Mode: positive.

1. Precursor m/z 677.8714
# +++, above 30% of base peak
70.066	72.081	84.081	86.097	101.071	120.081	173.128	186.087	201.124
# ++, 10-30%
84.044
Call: Small ions: 120.081 C8H10N+, 101.071 C4H9N2O+, 86.097 C5H12N+, 84.081 C5H10N+, 84.044 C4H6NO+, 72.081 C4H10N+, 70.066 C4H8N+. Commonly read as 120.081 (phenylalanine immonium), 86.097 (leucine or isoleucine immonium), 84.081 (lysine or pipecolate immonium), though other structures fit. tR 2.6 min.

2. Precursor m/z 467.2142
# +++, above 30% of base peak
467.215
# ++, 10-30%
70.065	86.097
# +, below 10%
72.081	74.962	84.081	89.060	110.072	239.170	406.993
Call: [M+Na]+ of C24H32N2O6; best candidate, uncertain: JBIR-94, COc1cc(CCC(=O)NCCCCNC(=O)CCc2ccc(O)c(OC)c2)ccc1O. This ion alone may not settle the call. Estimated probability 0.53. tR 3.8 min.
Peaks:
467.215: precursor
86.097: C5H12N+
84.081: C5H10N+
72.081: C4H10N+
70.065: C4H8N+

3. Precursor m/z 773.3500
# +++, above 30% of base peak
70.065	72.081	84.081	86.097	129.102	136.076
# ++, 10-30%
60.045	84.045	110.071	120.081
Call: Small ions: 136.076 C8H10NO+, 129.102 C6H13N2O+, 120.081 C8H10N+, 110.071 C5H8N3+, 86.097 C5H12N+, 84.081 C5H10N+, 84.045 C4H6NO+, 72.081 C4H10N+, 70.065 C4H8N+, 60.045 C2H6NO+. Commonly read as 136.076 (tyrosine immonium), 120.081 (phenylalanine immonium), 110.071 (histidine immonium), though other structures fit. tR 4.5 min.

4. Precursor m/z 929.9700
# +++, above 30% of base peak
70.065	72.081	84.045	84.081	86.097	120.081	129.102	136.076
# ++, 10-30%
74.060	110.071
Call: Small ions: 136.076 C8H10NO+, 129.102 C6H13N2O+, 120.081 C8H10N+, 110.071 C5H8N3+, 86.097 C5H12N+, 84.081 C5H10N+, 84.045 C4H6NO+, 74.060 C3H8NO+, 72.081 C4H10N+, 70.065 C4H8N+. Commonly read as 136.076 (tyrosine immonium), 120.081 (phenylalanine immonium), 110.071 (histidine immonium), though other structures fit. tR 4.8 min.

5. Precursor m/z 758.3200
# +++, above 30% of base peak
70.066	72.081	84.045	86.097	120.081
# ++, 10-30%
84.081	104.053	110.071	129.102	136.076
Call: Small ions: 136.076 C8H10NO+, 129.102 C6H13N2O+, 120.081 C8H10N+, 110.071 C5H8N3+, 86.097 C5H12N+, 84.081 C5H10N+, 84.045 C4H6NO+, 72.081 C4H10N+, 70.066 C4H8N+. Commonly read as 136.076 (tyrosine immonium), 120.081 (phenylalanine immonium), 110.071 (histidine immonium), though other structures fit. tR 5.4 min.

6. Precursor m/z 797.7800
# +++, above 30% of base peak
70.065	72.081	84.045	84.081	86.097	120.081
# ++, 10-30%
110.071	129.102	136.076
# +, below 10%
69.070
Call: Best ion formula, uncertain: C48H101N4O4+. This ion alone may not settle the call. Estimated probability 0.53. tR 5.5 min.
Peaks:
136.076: C8H10NO+
129.102: C6H13N2O+
120.081: C8H10N+
110.071: C5H8N3+
86.097: C5H12N+
84.081: C5H10N+
84.045: C4H6NO+
72.081: C4H10N+
70.065: C4H8N+
69.070: C5H9+

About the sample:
Organism: Mus musculus
Mass spectrometer: Q Exactive
Run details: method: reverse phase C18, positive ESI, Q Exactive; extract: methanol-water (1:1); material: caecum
Data set: ABX 3D Mouse Plates 1-16
Accession: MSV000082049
